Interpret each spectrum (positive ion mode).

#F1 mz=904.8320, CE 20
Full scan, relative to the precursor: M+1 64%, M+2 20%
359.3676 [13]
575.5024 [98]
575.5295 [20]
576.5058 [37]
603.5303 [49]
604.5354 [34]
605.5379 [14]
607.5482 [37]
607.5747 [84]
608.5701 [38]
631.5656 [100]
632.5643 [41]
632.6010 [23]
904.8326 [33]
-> Best ion formula, uncertain: C57H110NO6+. This scan alone may not settle the call. It comes off at 9.9 min.
Assigned peaks: 904.8326 precursor | 632.6010 C41H78NO3+ | 632.5643 C40H74NO4+ | 631.5656 C41H75O4+ | 603.5303 C39H71O4+ | 575.5295 C37H69NO3+• | 575.5024 C37H67O4+ | 359.3676 C26H47+

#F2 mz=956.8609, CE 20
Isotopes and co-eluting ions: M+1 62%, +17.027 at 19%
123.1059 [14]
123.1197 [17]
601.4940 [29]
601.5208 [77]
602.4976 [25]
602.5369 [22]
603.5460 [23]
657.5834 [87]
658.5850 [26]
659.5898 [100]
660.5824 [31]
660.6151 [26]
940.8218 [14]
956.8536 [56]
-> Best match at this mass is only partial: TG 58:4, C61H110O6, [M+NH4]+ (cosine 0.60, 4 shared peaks). It comes off at 9.9 min.

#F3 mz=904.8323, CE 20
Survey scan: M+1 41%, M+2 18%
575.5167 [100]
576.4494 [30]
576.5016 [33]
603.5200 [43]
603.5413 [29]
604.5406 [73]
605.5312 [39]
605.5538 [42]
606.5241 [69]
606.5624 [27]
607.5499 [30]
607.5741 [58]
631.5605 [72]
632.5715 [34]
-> Ion formula C57H110NO6+; adduct and structure open. Likely class: Glycerolipids. It comes off at 9.9 min.
Assigned peaks: 632.5715 C41H76O4+• | 606.5241 C38H70O5+• | 605.5538 C39H73O4+ | 604.5406 C39H72O4+• | 603.5200 C38H69NO4+• | 576.5016 C36H66NO4+

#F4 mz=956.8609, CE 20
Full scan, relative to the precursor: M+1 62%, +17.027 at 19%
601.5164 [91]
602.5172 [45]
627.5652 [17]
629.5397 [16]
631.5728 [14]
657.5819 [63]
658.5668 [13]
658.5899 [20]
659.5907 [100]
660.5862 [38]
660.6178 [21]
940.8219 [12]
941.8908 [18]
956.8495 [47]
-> Ion formula C61H114NO6+; adduct and structure open. It comes off at 9.9 min.
Assigned peaks: 660.6178 C39H82NO6+ | 658.5899 C43H78O4+• | 657.5819 C43H77O4+ | 629.5397 C40H71NO4+• | 601.5164 C39H69O4+

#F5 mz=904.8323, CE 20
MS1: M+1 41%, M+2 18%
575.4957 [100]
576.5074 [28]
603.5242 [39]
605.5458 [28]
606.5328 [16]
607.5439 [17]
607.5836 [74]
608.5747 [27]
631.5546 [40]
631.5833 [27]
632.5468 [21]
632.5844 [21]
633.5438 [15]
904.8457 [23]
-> Ion formula C57H110NO6+; adduct and structure open. It comes off at 9.9 min.

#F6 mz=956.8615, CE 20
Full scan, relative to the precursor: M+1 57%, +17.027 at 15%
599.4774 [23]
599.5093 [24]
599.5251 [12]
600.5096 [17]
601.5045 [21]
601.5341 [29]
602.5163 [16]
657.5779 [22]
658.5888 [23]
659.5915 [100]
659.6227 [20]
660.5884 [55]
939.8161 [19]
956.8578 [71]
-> Ion formula C61H114NO6+; adduct and structure open. Likely class: Glycerolipids. It comes off at 9.9 min.
Assigned peaks: 956.8578 precursor | 660.5884 C42H78NO4+ | 658.5888 C43H78O4+• | 657.5779 C43H77O4+ | 602.5163 C38H68NO4+ | 601.5045 C38H67NO4+• | 600.5096 C39H68O4+• | 599.5251 C36H71O6+

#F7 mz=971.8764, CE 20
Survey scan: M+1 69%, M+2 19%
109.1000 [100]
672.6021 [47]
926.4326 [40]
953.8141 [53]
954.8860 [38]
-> Best ion formula, uncertain: C61H115N2O6+. Another ion of the same compound would help confirm this. It comes off at 9.9 min.
Assigned peaks: 109.1000 C8H13+

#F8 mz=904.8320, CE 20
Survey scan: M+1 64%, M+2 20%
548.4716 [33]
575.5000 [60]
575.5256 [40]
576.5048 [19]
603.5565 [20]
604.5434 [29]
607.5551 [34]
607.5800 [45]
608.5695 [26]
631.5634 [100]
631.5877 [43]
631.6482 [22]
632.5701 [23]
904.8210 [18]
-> Ion formula C57H110NO6+; adduct and structure open. This scan alone may not settle the call. It comes off at 9.9 min.
Assigned peaks: 632.5701 C41H76O4+• | 631.5877 C38H79O6+ | 631.5634 C41H75O4+ | 604.5434 C39H72O4+• | 603.5565 C36H75O6+ | 575.5256 C34H71O6+ | 575.5000 C37H67O4+ | 548.4716 C34H62NO4+

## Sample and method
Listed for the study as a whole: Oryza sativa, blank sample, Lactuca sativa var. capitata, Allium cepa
Instrument: Waters Xevo G2 Q-Tof
Run details: tissue: caryopsis; bio material: MAFF:JP71261; organism: Oryza sativa; biomaterial provider: NARO Genebank; cultivar: Jarjan
Title: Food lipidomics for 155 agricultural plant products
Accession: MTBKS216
